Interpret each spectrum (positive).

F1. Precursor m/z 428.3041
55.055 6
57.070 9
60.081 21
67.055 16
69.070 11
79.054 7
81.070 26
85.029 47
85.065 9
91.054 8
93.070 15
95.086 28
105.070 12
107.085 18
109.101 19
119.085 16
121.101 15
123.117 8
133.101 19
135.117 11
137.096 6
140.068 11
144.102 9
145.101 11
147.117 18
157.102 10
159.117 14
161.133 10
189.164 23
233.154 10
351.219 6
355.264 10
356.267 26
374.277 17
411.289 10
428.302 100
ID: Fragments with one fitting formula: 161.133 C12H17+, 159.117 C12H15+, 157.102 C12H13+, 147.117 C11H15+, 145.101 C11H13+, 137.096 C9H13O+, 135.117 C10H15+, 133.101 C10H13+, 123.117 C9H15+, 119.085 C9H11+, 109.101 C8H13+, 107.085 C8H11+, 105.070 C8H9+, 95.086 C7H11+, 93.070 C7H9+, 91.054 C7H7+, 85.029 C4H5O2+, 81.070 C6H9+, 79.054 C6H7+, 69.070 C5H9+, 67.055 C5H7+, 60.081 C3H10N+, 57.070 C4H9+, 55.055 C4H7+. RT = 3.9 min

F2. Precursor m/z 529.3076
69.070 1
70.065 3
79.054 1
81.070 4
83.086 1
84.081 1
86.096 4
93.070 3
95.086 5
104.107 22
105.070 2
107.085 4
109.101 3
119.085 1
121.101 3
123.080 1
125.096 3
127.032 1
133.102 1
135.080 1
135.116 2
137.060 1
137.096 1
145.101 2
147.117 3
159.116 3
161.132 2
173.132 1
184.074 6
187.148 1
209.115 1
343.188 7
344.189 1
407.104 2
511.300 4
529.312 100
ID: Neutral losses: H2O to 511.300. Fragments with one fitting formula: 173.132 C13H17+, 161.132 C12H17+, 159.116 C12H15+, 147.117 C11H15+, 145.101 C11H13+, 135.116 C10H15+, 133.102 C10H13+, 119.085 C9H11+, 109.101 C8H13+, 107.085 C8H11+, 105.070 C8H9+, 104.107 C5H14NO+, 95.086 C7H11+, 93.070 C7H9+, 86.096 C5H12N+, 83.086 C6H11+, 81.070 C6H9+, 70.065 C4H8N+, 69.070 C5H9+. RT = 3.9 min

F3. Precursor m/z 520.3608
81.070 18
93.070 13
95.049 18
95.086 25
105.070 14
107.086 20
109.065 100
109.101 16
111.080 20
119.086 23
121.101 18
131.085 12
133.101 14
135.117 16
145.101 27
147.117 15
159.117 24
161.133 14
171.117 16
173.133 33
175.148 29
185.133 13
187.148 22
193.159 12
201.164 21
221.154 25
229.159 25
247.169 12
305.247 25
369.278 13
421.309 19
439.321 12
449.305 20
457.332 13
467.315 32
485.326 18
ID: Ion C30H50NO6+, likely [M+NH4]+ of C30H46O6; structure open. RT = 4.0 min.
Annotated peaks: 81.070 C6H9+; 93.070 C7H9+; 95.049 C6H7O+; 95.086 C7H11+; 105.070 C8H9+; 107.086 C8H11+; 109.065 C7H9O+; 109.101 C8H13+; 111.080 C7H11O+; 119.086 C9H11+; 131.085 C10H11+; 133.101 C10H13+; 135.117 C10H15+; 145.101 C11H13+; 147.117 C11H15+; 159.117 C12H15+; 161.133 C12H17+; 171.117 C13H15+; 173.133 C13H17+; 175.148 C13H19+; 185.133 C14H17+; 187.148 C14H19+; 193.159 C13H21O+; 201.164 C15H21+; 221.154 C14H21O2+; 229.159 C16H21O+; 247.169 C16H23O2+; 305.247 C20H33O2+; 369.278 C25H37O2+ (C5H13NO4 lost); 421.309 C29H41O2+ (CH9NO4 lost); 439.321 C29H43O3+ (CH7NO3 lost); 449.305 C30H41O3+ (H9NO3 lost); 457.332 C29H45O4+ (CH5NO2 lost); 467.315 C30H43O4+ (2 H2O + NH3 lost); 485.326 C30H45O5+ (H2O + NH3 lost)

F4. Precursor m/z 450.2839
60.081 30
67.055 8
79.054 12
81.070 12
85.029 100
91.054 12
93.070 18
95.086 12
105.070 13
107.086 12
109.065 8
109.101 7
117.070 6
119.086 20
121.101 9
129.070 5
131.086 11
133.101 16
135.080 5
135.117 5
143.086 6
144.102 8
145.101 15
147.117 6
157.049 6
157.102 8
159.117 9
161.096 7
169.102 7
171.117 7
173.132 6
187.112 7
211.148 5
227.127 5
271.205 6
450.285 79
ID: Tentatively the lipid CAR 18:5;O2 (C25H39NO6, [M+H]+). RT = 4.0 min.
Annotated peaks: 60.081 C3H10N+; 67.055 C5H7+; 79.054 C6H7+; 81.070 C6H9+; 85.029 C4H5O2+; 91.054 C7H7+; 93.070 C7H9+; 95.086 C7H11+; 105.070 C8H9+; 107.086 C8H11+; 109.065 C7H9O+; 109.101 C8H13+; 117.070 C9H9+; 119.086 C9H11+; 129.070 C10H9+; 131.086 C10H11+; 133.101 C10H13+; 135.080 C9H11O+; 135.117 C10H15+; 143.086 C11H11+; 144.102 C7H14NO2+; 145.101 C11H13+; 147.117 C11H15+; 157.049 C7H9O4+; 157.102 C12H13+; 159.117 C12H15+; 161.096 C11H13O+; 169.102 C13H13+; 171.117 C13H15+; 173.132 C13H17+; 187.112 C13H15O+; 211.148 C16H19+; 227.127 C12H19O4+; 271.205 C19H27O+ (C6H13NO5 lost); 450.285 C25H40NO6+ (precursor)

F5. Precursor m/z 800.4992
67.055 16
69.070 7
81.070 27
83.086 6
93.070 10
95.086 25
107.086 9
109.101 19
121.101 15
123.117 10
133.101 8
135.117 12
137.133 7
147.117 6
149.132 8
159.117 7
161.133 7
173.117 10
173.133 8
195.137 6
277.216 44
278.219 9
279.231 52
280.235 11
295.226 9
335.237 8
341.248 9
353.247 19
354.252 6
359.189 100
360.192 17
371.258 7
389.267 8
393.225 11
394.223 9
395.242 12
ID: Fragments with one fitting formula: 173.133 C13H17+, 161.133 C12H17+, 159.117 C12H15+, 149.132 C11H17+, 147.117 C11H15+, 137.133 C10H17+, 135.117 C10H15+, 133.101 C10H13+, 123.117 C9H15+, 109.101 C8H13+, 107.086 C8H11+, 95.086 C7H11+, 93.070 C7H9+, 83.086 C6H11+, 81.070 C6H9+, 69.070 C5H9+, 67.055 C5H7+. RT = 4.0 min

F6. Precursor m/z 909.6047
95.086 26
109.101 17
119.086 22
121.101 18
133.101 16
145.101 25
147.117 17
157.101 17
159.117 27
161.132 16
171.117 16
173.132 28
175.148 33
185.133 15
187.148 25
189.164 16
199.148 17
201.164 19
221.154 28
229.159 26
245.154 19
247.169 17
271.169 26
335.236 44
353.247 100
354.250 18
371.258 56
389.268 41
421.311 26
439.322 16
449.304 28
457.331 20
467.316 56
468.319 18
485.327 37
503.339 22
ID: Fragments with one fitting formula: 173.132 C13H17+, 171.117 C13H15+, 161.132 C12H17+, 159.117 C12H15+, 157.101 C12H13+, 147.117 C11H15+, 145.101 C11H13+, 133.101 C10H13+, 119.086 C9H11+, 109.101 C8H13+, 95.086 C7H11+. RT = 4.0 min

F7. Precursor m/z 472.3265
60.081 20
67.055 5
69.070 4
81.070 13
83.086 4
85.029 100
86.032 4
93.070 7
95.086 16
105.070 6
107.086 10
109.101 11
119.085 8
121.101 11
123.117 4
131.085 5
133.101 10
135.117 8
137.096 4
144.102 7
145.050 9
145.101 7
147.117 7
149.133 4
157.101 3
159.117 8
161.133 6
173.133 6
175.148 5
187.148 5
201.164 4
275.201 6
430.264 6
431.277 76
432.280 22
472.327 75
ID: Tentatively the lipid CAR 18:2;O3 (C25H45NO7, [M+H]+). RT = 4.0 min.
Annotated peaks: 60.081 C3H10N+; 67.055 C5H7+; 81.070 C6H9+; 83.086 C6H11+; 85.029 C4H5O2+; 93.070 C7H9+; 95.086 C7H11+; 105.070 C8H9+; 107.086 C8H11+; 109.101 C8H13+; 119.085 C9H11+; 131.085 C10H11+; 133.101 C10H13+; 135.117 C10H15+; 144.102 C7H14NO2+; 145.050 C6H9O4+; 145.101 C11H13+; 147.117 C11H15+; 149.133 C11H17+; 159.117 C12H15+; 161.133 C12H17+; 173.133 C13H17+; 175.148 C13H19+; 187.148 C14H19+; 201.164 C15H21+; 472.327 C25H46NO7+ (precursor)

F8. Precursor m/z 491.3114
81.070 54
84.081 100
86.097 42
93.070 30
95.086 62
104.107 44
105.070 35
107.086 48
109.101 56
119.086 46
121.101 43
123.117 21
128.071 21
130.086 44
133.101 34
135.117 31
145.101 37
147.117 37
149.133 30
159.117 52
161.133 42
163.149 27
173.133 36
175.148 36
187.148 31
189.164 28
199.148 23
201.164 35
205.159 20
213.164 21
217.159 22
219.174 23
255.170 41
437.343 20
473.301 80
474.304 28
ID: Neutral losses: H2O to 473.301. Tentative formulas, best first: C27H43N2O6+ 0.80. Under C27H43N2O6+: fragment formulas: 473.301 C27H41N2O5+, 255.170 C13H23N2O3+, 219.174 C15H23O+, 217.159 C15H21O+, 213.164 C16H21+, 205.159 C14H21O+, 201.164 C15H21+, 199.148 C15H19+, 189.164 C14H21+, 187.148 C14H19+, 175.148 C13H19+, 173.133 C13H17+, 163.149 C12H19+, 161.133 C12H17+, 159.117 C12H15+, 149.133 C11H17+, 147.117 C11H15+, 145.101 C11H13+, 135.117 C10H15+, 133.101 C10H13+, 130.086 C6H12NO2+, 128.071 C6H10NO2+, 123.117 C9H15+, 119.086 C9H11+, 109.101 C8H13+, 107.086 C8H11+, 105.070 C8H9+, 104.107 C5H14NO+, 95.086 C7H11+, 93.070 C7H9+, 86.097 C5H12N+, 84.081 C5H10N+, 81.070 C6H9+. RT = 4.0 min

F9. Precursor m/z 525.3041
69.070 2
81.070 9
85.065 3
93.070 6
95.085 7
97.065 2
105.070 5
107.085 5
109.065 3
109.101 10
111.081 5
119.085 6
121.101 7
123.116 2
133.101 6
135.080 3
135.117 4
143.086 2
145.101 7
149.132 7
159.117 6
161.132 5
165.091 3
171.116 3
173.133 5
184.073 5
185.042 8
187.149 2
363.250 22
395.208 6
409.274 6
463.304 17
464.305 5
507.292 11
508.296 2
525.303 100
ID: Tentative composition C26H46NaO9+. This scan alone may not settle the call. RT = 4.1 min.
Annotated peaks: 69.070 C5H9+; 81.070 C6H9+; 85.065 C5H9O+; 93.070 C7H9+; 95.085 C7H11+; 97.065 C6H9O+; 105.070 C8H9+; 107.085 C8H11+; 109.065 C7H9O+; 109.101 C8H13+; 111.081 C7H11O+; 119.085 C9H11+; 123.116 C9H15+; 133.101 C10H13+; 135.080 C9H11O+; 135.117 C10H15+; 143.086 C11H11+; 145.101 C11H13+; 149.132 C11H17+; 159.117 C12H15+; 161.132 C12H17+; 165.091 C10H13O2+; 173.133 C13H17+; 184.073 C9H12O4+•; 185.042 C6H10NaO5+; 187.149 C14H19+; 363.250 C20H36NaO4+ (C6H10O5 lost); 463.304 C25H44NaO6+ (CH2O3 lost); 507.292 C26H44NaO8+ (H2O lost); 525.303 C26H46NaO9+ (precursor)

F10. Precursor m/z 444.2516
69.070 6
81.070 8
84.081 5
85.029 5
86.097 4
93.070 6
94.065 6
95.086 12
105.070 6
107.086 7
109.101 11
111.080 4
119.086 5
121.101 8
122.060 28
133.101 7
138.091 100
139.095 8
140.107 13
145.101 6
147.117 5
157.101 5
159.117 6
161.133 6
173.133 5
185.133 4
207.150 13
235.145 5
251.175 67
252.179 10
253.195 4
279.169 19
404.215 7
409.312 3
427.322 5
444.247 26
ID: Fragments with one fitting formula: 161.133 C12H17+, 159.117 C12H15+, 147.117 C11H15+, 145.101 C11H13+, 133.101 C10H13+, 109.101 C8H13+, 107.086 C8H11+, 105.070 C8H9+, 95.086 C7H11+, 94.065 C6H8N+, 93.070 C7H9+, 81.070 C6H9+, 69.070 C5H9+. Tentative formulas, best first: C21H38N3O5S+ 0.17. RT = 4.1 min

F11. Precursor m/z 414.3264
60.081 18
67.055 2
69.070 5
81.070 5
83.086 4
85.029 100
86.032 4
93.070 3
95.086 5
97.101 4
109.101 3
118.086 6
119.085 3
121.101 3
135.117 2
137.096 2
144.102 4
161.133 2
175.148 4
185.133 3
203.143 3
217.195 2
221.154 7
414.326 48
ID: Fragments with one fitting formula: 118.086 C5H12NO2+, 85.029 C4H5O2+, 69.070 C5H9+, 60.081 C3H10N+. RT = 4.1 min

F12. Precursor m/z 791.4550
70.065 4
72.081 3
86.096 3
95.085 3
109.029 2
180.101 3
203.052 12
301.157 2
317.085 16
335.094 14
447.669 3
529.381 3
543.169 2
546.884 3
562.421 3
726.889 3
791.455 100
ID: Fragments with one fitting formula: 109.029 C6H5O2+, 95.085 C7H11+, 86.096 C5H12N+, 72.081 C4H10N+, 70.065 C4H8N+. RT = 4.1 min

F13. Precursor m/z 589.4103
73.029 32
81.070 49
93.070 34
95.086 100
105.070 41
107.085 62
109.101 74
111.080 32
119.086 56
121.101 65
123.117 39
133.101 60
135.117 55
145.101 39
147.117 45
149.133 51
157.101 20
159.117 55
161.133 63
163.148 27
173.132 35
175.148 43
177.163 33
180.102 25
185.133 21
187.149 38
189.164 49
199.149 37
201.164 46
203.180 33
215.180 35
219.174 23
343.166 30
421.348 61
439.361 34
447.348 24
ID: Fragments with one fitting formula: 163.148 C12H19+, 161.133 C12H17+, 159.117 C12H15+, 157.101 C12H13+, 149.133 C11H17+, 147.117 C11H15+, 145.101 C11H13+, 135.117 C10H15+, 133.101 C10H13+, 123.117 C9H15+, 119.086 C9H11+, 109.101 C8H13+, 107.085 C8H11+, 105.070 C8H9+, 95.086 C7H11+, 93.070 C7H9+, 81.070 C6H9+, 73.029 C3H5O2+. RT = 4.1 min

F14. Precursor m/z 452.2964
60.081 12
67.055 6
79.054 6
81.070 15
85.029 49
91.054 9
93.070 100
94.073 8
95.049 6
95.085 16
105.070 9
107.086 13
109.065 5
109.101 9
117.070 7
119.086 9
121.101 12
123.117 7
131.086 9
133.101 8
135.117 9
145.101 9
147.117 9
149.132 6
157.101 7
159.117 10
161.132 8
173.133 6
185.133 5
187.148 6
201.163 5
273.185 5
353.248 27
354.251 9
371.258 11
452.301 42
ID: Fragments with one fitting formula: 173.133 C13H17+, 161.132 C12H17+, 159.117 C12H15+, 157.101 C12H13+, 149.132 C11H17+, 147.117 C11H15+, 145.101 C11H13+, 135.117 C10H15+, 133.101 C10H13+, 131.086 C10H11+, 123.117 C9H15+, 119.086 C9H11+, 117.070 C9H9+, 109.101 C8H13+, 107.086 C8H11+, 105.070 C8H9+, 95.085 C7H11+, 93.070 C7H9+, 91.054 C7H7+, 85.029 C4H5O2+, 81.070 C6H9+, 79.054 C6H7+, 67.055 C5H7+, 60.081 C3H10N+. RT = 4.2 min

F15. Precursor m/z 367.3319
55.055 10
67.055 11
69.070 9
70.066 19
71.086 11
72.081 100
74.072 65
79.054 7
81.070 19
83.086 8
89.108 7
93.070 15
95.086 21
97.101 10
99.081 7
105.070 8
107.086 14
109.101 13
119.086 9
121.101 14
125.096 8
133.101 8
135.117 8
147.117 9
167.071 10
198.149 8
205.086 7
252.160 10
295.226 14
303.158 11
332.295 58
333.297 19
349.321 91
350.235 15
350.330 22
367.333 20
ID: Ion C22H43N2O2+, likely [M+H]+ of C22H42N2O2; structure open. RT = 4.2 min.
Annotated peaks: 55.055 C4H7+; 67.055 C5H7+; 69.070 C5H9+; 70.066 C4H8N+; 71.086 C5H11+; 72.081 C4H10N+; 79.054 C6H7+; 81.070 C6H9+; 83.086 C6H11+; 89.108 C4H13N2+; 93.070 C7H9+; 95.086 C7H11+; 97.101 C7H13+; 99.081 C6H11O+; 105.070 C8H9+; 107.086 C8H11+; 109.101 C8H13+; 119.086 C9H11+; 125.096 C8H13O+; 133.101 C10H13+; 135.117 C10H15+; 147.117 C11H15+; 198.149 C11H20NO2+ (C11H23N lost); 332.295 C22H38NO+ (H2O + NH3 lost); 349.321 C22H41N2O+ (H2O lost); 367.333 C22H43N2O2+ (precursor)

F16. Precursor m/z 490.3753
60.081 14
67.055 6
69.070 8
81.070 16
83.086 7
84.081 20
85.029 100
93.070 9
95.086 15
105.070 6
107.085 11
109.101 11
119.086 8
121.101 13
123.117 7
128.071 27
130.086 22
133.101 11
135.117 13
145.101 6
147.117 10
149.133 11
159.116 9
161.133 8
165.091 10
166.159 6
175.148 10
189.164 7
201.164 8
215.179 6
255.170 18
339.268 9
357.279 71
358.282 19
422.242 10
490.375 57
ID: Fragments with one fitting formula: 166.159 C11H20N+, 161.133 C12H17+, 159.116 C12H15+, 149.133 C11H17+, 147.117 C11H15+, 145.101 C11H13+, 135.117 C10H15+, 133.101 C10H13+, 123.117 C9H15+, 119.086 C9H11+, 109.101 C8H13+, 107.085 C8H11+, 105.070 C8H9+, 95.086 C7H11+, 93.070 C7H9+, 85.029 C4H5O2+, 84.081 C5H10N+, 83.086 C6H11+, 81.070 C6H9+, 69.070 C5H9+, 67.055 C5H7+, 60.081 C3H10N+. Tentative formulas, best first: C26H52NO7+ 0.15. RT = 4.2 min

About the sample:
Species: Mus musculus
MS platform: Q Exactive
Preparation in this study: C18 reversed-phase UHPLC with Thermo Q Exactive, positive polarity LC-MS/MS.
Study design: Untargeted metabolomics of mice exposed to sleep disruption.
Treatment: sleep disruption (group not specified)
Strain: C57BL/6N
Method: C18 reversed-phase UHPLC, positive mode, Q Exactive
Title: ONR MouseStudy
Accession: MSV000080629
